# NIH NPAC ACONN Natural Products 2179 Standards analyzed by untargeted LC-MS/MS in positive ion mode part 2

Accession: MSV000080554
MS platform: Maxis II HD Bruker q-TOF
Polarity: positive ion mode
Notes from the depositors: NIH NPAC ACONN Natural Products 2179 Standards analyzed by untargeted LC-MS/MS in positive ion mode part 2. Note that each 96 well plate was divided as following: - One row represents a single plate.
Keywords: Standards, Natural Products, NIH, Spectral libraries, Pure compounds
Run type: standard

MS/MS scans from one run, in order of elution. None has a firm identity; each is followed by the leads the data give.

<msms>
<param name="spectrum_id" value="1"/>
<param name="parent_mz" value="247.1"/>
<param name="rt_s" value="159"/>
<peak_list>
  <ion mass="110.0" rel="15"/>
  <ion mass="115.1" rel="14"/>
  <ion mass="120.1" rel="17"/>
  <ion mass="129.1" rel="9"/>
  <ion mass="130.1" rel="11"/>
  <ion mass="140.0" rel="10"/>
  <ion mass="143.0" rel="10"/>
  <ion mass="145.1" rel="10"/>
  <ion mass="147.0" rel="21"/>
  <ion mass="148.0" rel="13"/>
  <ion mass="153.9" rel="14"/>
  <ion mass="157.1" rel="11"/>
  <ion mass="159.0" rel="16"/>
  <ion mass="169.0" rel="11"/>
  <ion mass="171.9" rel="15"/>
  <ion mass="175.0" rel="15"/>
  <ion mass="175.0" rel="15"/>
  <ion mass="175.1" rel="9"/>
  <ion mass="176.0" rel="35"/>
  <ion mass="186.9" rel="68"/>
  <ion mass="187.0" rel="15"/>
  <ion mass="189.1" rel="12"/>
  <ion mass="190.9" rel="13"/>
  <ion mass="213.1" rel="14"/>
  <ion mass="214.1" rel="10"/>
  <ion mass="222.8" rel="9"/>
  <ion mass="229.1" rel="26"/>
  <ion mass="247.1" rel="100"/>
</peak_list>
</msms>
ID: Best ion formula, uncertain: C14H15O4+.

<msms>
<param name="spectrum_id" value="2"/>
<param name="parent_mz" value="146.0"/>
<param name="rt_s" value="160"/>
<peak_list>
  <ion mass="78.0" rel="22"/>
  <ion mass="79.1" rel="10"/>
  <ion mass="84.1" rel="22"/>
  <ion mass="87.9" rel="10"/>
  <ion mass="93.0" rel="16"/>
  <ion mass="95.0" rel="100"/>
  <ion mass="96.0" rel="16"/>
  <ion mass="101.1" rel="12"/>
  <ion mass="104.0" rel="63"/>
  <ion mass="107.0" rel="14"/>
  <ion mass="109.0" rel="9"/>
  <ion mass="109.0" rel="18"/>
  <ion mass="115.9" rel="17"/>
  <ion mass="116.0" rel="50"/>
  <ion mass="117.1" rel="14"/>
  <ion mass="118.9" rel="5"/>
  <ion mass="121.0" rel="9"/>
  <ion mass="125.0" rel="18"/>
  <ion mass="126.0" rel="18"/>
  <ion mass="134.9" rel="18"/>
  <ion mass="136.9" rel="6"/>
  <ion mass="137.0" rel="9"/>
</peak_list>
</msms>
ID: Reads as inorganic or metal-containing ion. A better scan would help confirm this.

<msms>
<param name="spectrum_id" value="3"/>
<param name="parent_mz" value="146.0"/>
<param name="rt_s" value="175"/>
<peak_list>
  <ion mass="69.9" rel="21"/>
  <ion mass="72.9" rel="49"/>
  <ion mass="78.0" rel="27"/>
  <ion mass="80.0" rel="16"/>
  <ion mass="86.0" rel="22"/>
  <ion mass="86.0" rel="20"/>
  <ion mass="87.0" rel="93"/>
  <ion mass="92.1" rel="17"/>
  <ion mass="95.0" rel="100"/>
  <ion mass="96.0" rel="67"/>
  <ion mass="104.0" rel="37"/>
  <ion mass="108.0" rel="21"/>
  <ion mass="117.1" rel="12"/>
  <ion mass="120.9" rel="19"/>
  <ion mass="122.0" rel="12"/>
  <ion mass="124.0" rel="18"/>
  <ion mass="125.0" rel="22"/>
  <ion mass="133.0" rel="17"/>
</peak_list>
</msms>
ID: Reads as inorganic or metal-containing ion. A better scan would help confirm this.

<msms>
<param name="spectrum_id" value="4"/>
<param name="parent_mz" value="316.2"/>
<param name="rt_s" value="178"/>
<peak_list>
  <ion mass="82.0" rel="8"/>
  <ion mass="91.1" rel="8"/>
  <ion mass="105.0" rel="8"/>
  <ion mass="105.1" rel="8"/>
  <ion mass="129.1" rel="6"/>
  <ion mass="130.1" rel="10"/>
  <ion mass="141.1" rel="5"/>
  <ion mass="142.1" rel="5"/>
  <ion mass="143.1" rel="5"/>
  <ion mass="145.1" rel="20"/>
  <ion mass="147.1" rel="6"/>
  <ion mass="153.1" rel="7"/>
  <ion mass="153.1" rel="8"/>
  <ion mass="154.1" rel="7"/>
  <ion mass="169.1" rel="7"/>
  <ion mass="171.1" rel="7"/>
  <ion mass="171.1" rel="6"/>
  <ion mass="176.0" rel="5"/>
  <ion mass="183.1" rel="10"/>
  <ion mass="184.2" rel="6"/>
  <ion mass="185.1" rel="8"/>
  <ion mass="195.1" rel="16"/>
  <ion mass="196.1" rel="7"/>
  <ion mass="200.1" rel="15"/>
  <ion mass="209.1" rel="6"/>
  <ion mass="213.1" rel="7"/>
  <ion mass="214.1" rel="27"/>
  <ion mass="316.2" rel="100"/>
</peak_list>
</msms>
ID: Best ion formula, uncertain: C16H30NO3S+. This spectrum alone may not be enough to confirm it.

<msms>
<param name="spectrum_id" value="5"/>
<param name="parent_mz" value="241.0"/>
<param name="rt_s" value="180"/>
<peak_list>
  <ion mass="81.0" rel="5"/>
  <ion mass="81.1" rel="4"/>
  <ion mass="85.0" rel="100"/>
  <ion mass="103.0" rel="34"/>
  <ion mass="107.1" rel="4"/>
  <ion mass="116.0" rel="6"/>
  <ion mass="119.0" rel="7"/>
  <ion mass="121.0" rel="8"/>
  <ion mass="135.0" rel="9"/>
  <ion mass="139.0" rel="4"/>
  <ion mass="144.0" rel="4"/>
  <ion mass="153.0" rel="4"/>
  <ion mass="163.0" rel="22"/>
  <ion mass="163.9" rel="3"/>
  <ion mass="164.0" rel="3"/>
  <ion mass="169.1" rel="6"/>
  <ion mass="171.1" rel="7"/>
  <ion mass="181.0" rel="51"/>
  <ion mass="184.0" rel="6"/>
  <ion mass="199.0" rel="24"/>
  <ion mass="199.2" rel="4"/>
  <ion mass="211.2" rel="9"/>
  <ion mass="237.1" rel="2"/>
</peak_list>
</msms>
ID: Reads as inorganic or metal-containing ion.

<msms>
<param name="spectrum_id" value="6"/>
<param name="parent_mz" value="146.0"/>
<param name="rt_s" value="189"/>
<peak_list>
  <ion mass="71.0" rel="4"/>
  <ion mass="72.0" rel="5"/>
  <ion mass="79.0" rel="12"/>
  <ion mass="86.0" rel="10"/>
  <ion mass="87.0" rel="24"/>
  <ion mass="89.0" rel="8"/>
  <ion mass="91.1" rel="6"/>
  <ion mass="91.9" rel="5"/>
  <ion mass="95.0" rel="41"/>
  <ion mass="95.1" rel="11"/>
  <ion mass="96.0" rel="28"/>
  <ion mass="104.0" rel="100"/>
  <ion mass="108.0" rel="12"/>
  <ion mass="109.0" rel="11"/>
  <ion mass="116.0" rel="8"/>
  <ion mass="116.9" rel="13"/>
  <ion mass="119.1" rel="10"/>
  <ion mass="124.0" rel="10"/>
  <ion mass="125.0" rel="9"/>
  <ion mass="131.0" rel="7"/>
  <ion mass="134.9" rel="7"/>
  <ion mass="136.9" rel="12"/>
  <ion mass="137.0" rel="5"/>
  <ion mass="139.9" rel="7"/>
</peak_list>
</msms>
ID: Reads as inorganic or metal-containing ion. A better scan would help confirm this.

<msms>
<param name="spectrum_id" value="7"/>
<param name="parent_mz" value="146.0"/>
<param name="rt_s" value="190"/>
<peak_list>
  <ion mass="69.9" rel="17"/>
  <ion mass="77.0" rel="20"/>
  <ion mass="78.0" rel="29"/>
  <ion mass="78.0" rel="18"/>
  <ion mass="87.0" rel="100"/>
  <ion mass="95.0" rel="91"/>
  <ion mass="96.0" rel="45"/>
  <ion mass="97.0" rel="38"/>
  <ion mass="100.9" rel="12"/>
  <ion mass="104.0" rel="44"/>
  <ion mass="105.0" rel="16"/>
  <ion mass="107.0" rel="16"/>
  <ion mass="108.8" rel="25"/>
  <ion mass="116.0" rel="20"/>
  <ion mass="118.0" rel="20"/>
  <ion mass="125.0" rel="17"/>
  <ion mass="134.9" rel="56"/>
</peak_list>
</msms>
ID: Reads as inorganic or metal-containing ion. A better scan would help confirm this.

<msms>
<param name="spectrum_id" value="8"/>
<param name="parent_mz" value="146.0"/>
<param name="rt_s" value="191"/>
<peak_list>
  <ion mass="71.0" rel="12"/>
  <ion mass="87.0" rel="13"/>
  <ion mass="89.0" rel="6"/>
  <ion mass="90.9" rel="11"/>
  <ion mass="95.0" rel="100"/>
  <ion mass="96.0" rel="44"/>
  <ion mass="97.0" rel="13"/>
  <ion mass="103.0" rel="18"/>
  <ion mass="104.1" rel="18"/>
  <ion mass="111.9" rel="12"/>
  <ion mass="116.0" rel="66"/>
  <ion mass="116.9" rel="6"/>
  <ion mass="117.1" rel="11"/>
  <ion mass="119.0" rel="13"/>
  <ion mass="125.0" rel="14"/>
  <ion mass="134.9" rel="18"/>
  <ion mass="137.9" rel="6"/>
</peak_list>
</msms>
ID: Reads as inorganic or metal-containing ion. A better scan would help confirm this.
